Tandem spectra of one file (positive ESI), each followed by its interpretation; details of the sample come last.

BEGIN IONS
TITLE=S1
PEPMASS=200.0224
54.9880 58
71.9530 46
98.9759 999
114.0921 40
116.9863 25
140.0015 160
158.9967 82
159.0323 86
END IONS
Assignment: Likely calcium adduct ion: CaC6H10NO4+. RT = 17.0 min

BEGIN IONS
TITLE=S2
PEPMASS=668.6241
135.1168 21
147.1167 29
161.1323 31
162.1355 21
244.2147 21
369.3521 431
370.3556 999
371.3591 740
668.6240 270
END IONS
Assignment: Ion formula probably C45H80NO2+. The selected precursor is its M+2 isotope peak. RT = 10.7 min

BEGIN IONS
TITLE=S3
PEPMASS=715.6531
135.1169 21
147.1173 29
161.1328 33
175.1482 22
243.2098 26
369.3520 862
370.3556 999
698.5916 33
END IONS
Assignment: Tentative formulas, best first: C42H87N2O6+ 0.26. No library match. RT = 10.6 min

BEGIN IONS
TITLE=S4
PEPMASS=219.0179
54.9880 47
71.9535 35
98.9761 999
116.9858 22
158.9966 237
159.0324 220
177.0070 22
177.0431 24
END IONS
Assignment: Reads as metal adduct ion. RT = 17.8 min

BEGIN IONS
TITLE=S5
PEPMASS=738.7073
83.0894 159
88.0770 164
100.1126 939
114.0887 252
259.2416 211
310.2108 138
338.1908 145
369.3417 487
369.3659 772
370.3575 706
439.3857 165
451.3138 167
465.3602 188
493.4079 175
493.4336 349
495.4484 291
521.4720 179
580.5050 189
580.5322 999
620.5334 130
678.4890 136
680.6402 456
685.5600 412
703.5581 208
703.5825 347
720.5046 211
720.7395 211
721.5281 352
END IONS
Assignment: Small ions: 100.1126 C6H14N+, 88.0770 C4H10NO+. No formula scored well. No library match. RT = 11.2 min

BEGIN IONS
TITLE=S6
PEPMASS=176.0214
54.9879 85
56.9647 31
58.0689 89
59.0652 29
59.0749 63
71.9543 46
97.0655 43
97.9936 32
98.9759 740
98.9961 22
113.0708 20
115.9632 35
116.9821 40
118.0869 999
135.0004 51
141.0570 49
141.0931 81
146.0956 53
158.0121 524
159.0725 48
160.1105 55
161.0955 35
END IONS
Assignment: Neutral losses: H2O to 158.0121. No formula scored well. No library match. RT = 16.5 min

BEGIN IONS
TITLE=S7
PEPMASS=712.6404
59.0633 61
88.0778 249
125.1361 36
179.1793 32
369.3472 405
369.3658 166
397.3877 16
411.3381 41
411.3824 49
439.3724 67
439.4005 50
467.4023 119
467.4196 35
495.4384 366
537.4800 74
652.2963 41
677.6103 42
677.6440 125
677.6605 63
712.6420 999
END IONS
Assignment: Ion formula probably C43H86NO6+. RT = 11.3 min

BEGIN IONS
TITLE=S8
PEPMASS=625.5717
195.0360 102
237.0824 251
238.0831 23
341.3062 186 C21H41O3+
371.0671 36
431.1174 41
607.5651 999 C39H75O4+ loss of H2O
625.5734 84 precursor
END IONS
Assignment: Ion formula probably C39H77O5+. RT = 11.7 min

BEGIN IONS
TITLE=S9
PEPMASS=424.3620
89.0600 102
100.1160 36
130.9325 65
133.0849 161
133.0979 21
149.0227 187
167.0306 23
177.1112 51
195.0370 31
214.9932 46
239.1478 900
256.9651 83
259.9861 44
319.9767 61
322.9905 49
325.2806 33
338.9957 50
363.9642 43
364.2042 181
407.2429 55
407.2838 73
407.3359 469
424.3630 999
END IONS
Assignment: Ion formula probably C22H50NO6+. The call may need more than this one scan. RT = 19.8 min

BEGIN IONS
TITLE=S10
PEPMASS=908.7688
201.1630 7
285.2248 8
287.2373 8 C20H31O+
337.2755 17 C21H37O3+
561.4886 32 C36H65O4+
563.5095 18 C39H65NO+•
575.5018 75 C37H67O4+
587.5007 112
589.5193 110 C38H69O4+
598.4938 6
599.4966 20
600.5011 9
601.5126 18
602.5325 7 C42H68NO+
609.4905 29 C40H65O4+
610.5890 7
611.5026 70 C40H67O4+
621.4814 16
623.5052 46 C41H67O4+
625.5148 7
628.6042 20 C42H78NO2+
635.5059 34 C42H67O4+
649.5220 15 C43H69O4+
826.6912 118 C52H92NO6+ loss of C6H10
873.7139 6
890.8422 33
891.7355 119
908.7677 999 precursor
END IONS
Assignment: The ion is C58H102NO6+. Class: Glycerolipids. RT = 10.1 min

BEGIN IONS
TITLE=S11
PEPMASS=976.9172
549.4736 6
549.5019 5
551.5046 7
563.4984 23
577.5193 117 C37H69O4+
591.5394 15 C38H71O4+
605.5451 23
663.6451 5
675.6240 49
677.6414 171
689.6268 8
689.6529 15
691.6578 32 C45H87O4+
703.6600 162 C46H87O4+
705.6781 81 C46H89O4+
717.6741 20 C47H89O4+
731.6673 6
782.5618 28
973.7910 6
976.9238 999 precursor
END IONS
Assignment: The ion is C62H122NO6+. RT = 11.8 min

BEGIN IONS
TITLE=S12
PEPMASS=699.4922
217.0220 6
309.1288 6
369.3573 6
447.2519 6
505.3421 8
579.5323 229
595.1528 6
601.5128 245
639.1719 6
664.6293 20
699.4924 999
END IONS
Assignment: The ion is C37H73NaO8P+. A better scan would help confirm this. RT = 13.0 min

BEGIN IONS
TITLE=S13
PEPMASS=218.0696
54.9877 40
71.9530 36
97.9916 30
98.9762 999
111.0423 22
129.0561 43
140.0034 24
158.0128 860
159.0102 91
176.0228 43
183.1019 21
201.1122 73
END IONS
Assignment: Likely calcium adduct ion: CaC7H16NO4+. RT = 12.0 min

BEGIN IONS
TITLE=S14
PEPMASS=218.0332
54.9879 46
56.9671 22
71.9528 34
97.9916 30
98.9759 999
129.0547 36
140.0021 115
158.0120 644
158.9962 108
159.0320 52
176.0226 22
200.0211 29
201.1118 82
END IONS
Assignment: Likely calcium adduct ion: CaC6H12NO5+. RT = 19.4 min

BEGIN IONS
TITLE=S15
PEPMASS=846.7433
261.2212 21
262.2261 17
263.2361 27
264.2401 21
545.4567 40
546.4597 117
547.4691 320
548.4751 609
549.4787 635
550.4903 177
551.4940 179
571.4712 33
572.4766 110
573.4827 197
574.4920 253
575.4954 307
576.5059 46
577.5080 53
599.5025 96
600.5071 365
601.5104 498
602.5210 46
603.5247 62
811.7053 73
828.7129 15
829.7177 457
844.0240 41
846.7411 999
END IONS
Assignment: The ion is C53H98NO6+. The selected precursor is its M+2 isotope peak. RT = 10.0 min

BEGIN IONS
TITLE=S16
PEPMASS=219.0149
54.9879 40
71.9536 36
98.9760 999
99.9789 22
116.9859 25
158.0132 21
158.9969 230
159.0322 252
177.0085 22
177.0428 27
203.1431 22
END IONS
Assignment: Likely calcium adduct ion: CaC4H9N3O5+. RT = 14.7 min

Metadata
Source: Homo sapiens
Run details: clinical group: healthy control; method: positive mode QTOF; material: fasted plasma
Study: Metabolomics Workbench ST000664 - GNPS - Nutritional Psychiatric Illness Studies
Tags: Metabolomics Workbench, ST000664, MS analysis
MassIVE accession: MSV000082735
